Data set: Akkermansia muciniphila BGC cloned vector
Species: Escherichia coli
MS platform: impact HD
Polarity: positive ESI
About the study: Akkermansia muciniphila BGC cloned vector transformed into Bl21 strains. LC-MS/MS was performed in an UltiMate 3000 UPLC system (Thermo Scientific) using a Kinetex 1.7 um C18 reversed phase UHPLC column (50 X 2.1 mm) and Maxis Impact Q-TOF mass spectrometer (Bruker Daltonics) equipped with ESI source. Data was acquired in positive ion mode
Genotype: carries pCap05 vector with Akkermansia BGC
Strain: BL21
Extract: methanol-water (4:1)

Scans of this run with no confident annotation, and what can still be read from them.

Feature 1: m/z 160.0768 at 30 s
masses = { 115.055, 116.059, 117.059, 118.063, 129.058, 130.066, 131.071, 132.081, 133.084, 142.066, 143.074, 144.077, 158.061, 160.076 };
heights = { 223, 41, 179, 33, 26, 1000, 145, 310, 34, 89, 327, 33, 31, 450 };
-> Tentatively quinolin-4-ylmethanol, OCc1ccnc2ccccc12 (C10H9NO, [M+H]+).
Peak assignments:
- 115.055: C9H7+ loss of CH3NO
- 130.066: C9H8N+ loss of CH2O
- 132.081: C9H10N+ loss of CO
- 142.066: C10H8N+ loss of H2O
- 160.076: C10H10NO+ precursor
Structure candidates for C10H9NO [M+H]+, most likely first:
- quinolin-4-ylmethanol, OCc1ccnc2ccccc12: 0.60
- not listed: 0.40

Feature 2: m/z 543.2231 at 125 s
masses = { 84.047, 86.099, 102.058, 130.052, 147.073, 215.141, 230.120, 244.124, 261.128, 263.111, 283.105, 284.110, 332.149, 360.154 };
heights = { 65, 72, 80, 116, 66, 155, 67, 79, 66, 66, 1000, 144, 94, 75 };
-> Likely cyclo(tyrosyl-prolyl), O=C1NC(Cc2ccc(O)cc2)C(=O)N2CCCC12 or a close isomer (C14H16N2O3, [2M+Na]+). This ion alone may not settle the call.
Peak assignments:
- 86.099: C5H12N+
- 130.052: C5H8NO3+
- 230.120: C14H16NO2+

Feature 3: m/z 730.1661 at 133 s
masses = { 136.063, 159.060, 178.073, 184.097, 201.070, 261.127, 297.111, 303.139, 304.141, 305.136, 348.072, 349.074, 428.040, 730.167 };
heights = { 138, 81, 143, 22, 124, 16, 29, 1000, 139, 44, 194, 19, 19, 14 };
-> [M+H]+ of C23H37N7O14P2S, probably 3'-dephospho-acetyl-coenzyme A, CC(=O)SCCNC(=O)CCNC(=O)C(O)C(C)(C)COP(=O)(O)OP(=O)(O)OCC1OC(n2cnc3c(N)ncnc32)C(O)C1O.
Structure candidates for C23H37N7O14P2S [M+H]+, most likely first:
- 3'-dephospho-acetyl-coenzyme A, CC(=O)SCCNC(=O)CCNC(=O)C(O)C(C)(C)COP(=O)(O)OP(=O)(O)OCC1OC(n2cnc3c(N)ncnc32)C(O)C1O: 0.71
- not listed: 0.29

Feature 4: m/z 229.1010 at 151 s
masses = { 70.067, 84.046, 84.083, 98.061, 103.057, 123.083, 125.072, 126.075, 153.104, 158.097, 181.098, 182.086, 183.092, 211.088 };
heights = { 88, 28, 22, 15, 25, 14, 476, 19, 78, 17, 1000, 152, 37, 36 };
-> Tentatively cyclo(methionylpropyl), CSCCC1NC(=O)C2CCCN2C1=O or a related isomer (C10H16N2O2S, [M+H]+).
Peak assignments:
- 70.067: C4H8N+ loss of C6H9NO2S
- 125.072: C6H9N2O+ loss of C4H8OS
- 153.104: C8H13N2O+ loss of C2H4OS
- 181.098: C9H13N2O2+ loss of CH4S
Structure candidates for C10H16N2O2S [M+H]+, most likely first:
- cyclo(methionylpropyl), CSCCC1NC(=O)C2CCCN2C1=O: 0.59
- not listed: 0.41

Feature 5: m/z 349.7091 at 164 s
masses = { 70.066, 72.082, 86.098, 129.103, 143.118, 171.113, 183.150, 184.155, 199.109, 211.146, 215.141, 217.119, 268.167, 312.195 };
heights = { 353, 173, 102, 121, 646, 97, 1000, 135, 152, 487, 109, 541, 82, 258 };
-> Small ions: 86.098 C5H12N+, 72.082 C4H10N+, 70.066 C4H8N+. Often a marker: 70.066 (proline immonium); isomers are possible. Formula: undetermined. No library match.

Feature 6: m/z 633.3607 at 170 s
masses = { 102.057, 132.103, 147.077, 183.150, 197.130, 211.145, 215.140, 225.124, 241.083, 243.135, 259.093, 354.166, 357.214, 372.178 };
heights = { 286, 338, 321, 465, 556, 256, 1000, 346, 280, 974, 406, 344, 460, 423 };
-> Ion C31H49N6O8+, likely [M+H]+ of C31H48N6O8; structure open. Class: Polypeptides. A better scan would help confirm this.
Peak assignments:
- 102.057: C4H8NO2+
- 132.103: C6H14NO2+
- 147.077: C5H11N2O3+
- 183.150: C10H19N2O+
- 197.130: C10H17N2O2+
- 211.145: C11H19N2O2+
- 215.140: C10H19N2O3+
- 225.124: C11H17N2O3+
- 372.178: C16H26N3O7+

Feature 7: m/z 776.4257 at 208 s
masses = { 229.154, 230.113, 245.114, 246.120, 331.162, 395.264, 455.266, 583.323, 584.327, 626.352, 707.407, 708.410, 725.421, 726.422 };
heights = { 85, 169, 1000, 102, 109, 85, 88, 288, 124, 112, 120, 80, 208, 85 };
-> Ion formula probably C37H58N7O11+. This ion alone may not settle the call.
Peak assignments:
- 707.407: C34H55N6O10+ loss of C3H3NO

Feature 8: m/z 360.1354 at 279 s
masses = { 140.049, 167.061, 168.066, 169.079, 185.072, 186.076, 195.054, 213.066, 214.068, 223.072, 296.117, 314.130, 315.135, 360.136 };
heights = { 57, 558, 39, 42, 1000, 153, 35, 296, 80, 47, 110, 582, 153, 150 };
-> [M+H]+ of C21H17N3O3, probably O=C(NC(Cc1ccccc1)C(=O)O)c1nccc2c1[nH]c1ccccc12.
Peak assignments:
- 140.049: C10H6N+
- 167.061: C11H7N2+ (piece *c1nccc2c1[nH]c1ccccc12)
- 169.079: C11H9N2+ (piece *c1nccc2c1[nH]c1ccccc12)
- 185.072: C11H9N2O+ loss of C10H9NO2
- 213.066: C12H9N2O2+ loss of C9H9NO
- 314.130: C20H16N3O+ loss of CH2O2
- 360.136: C21H18N3O3+ precursor
Structure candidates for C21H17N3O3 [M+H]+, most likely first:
- O=C(NC(Cc1ccccc1)C(=O)O)c1nccc2c1[nH]c1ccccc12: 0.73
- O=C(NC(Cc1ccccc1)C(=O)O)c1cc2c(cn1)[nH]c1ccccc12: 0.06
- not listed: 0.21

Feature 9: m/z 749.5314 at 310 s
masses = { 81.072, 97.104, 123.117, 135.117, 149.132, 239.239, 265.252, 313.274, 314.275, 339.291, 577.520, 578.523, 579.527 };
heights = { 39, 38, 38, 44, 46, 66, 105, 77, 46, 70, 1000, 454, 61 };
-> Ion formula probably C40H78O10P+.
Peak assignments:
- 135.117: C10H15+
- 149.132: C11H17+
- 239.239: C16H31O+
- 313.274: C19H37O3+
- 339.291: C21H39O3+

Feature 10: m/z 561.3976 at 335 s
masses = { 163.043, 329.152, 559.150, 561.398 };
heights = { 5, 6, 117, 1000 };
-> Ion formula probably C28H58NaO9+. This ion alone may not settle the call.

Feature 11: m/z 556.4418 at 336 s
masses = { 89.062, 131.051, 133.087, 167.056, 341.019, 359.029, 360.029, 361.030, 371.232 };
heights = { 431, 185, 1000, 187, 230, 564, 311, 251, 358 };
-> Ion C28H62NO9+, likely [M+NH4]+ of C28H58O9; structure open. Much of the strong signal is not assigned to this ion.

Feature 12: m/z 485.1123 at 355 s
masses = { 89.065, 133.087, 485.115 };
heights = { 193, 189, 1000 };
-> Composition C23H21F3N2NaO3S+; not identified further. This ion alone may not settle the call.

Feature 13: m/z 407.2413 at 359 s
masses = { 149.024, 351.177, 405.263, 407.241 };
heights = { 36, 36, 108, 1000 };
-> Composition C21H36NaO6+; not identified further. This ion alone may not settle the call.

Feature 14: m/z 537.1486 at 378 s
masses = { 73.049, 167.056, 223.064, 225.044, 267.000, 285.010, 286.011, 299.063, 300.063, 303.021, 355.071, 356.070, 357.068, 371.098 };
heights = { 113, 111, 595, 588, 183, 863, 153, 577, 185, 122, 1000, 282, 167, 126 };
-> Likely siloxane background ion.

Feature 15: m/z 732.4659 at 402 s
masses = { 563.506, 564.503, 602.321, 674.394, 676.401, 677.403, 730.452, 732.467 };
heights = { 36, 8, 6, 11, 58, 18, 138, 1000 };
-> Ranked ion formulas (unconfirmed): C39H68NNaO8P+, score 0.09. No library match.
